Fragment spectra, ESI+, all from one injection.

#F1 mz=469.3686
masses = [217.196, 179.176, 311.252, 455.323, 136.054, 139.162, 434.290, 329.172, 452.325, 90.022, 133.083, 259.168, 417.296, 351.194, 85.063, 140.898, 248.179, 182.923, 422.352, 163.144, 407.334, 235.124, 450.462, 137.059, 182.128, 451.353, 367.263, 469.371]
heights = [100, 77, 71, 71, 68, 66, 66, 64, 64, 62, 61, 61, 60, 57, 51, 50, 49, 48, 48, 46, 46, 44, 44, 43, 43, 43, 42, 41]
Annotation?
Ion formula probably C31H49O3+. Some main peaks are unassigned, so the spectrum may be mixed. tR 483 s.

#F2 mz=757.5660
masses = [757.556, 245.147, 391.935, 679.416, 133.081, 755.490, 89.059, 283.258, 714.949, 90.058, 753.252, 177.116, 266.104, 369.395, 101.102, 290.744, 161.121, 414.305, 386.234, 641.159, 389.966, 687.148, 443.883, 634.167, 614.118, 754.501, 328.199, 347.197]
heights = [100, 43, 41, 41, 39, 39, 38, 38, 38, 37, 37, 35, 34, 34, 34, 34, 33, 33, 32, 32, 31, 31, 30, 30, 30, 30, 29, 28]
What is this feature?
Ion formula probably C39H81O13+. This ion alone may not settle the call. Some main peaks are unassigned, so the spectrum may be mixed. tR 467 s.

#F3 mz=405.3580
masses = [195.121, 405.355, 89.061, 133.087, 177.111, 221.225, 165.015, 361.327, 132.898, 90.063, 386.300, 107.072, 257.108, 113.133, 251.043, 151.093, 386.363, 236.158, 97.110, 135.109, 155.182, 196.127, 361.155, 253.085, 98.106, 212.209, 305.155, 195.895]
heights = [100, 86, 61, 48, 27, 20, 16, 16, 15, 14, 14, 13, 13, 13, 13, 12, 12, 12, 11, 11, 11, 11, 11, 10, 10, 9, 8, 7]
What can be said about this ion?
Ion C23H49O5+, likely [M+H]+ of C23H48O5; structure open. This scan alone may not settle the call. Confidence 0.76. tR 478 s.
Ranked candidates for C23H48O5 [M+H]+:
- 2-[2-[2-(2-pentadecoxyethoxy)ethoxy]ethoxy]ethanol, CCCCCCCCCCCCCCCOCCOCCOCCOCCO 0.30
- 1-[2-[2-[2-(2-pentoxyethoxy)ethoxy]ethoxy]ethoxy]decane, CCCCCCCCCCOCCOCCOCCOCCOCCCCC 0.05
- 1-[2-[2-[2-(2-heptoxyethoxy)ethoxy]ethoxy]ethoxy]octane, CCCCCCCCOCCOCCOCCOCCOCCCCCCC 0.04
- 2-[2-[2-(2-pentadecan-8-yloxyethoxy)ethoxy]ethoxy]ethanol, CCCCCCCC(CCCCCCC)OCCOCCOCCOCCO 0.04
- 2-[2-[2-(4-tridecoxybutoxy)ethoxy]ethoxy]ethanol, CCCCCCCCCCCCCOCCCCOCCOCCOCCO 0.04
- not listed 0.53

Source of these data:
Source: Homo sapiens
Mass spectrometer: maXis
Study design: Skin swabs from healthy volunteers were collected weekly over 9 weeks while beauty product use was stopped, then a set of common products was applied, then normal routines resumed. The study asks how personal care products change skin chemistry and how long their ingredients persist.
This injection: treatment: common beauty products applied; clinical group: healthy; method: C18 positive ESI, maXis Q-TOF; time: week 6.5; material: skin swab, Foot
Dataset: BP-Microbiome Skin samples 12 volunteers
